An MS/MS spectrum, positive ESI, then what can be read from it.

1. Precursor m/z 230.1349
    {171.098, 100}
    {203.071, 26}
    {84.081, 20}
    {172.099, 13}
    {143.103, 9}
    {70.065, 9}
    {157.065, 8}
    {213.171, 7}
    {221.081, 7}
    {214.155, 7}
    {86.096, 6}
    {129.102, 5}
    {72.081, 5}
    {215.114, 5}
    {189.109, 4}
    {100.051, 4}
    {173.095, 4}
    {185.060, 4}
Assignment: By mass alone: 86.096 C5H12N+. Formula: undetermined. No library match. RT 12 s.

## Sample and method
Species: Homo sapiens
Instrument: Q Exactive
Study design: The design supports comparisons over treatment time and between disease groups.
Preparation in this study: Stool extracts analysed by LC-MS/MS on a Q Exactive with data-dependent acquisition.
Sample metadata: clinical group: Crohn's disease; material: feces; time: week 1
Study: Untargeted Metabolomics Samples UCSD
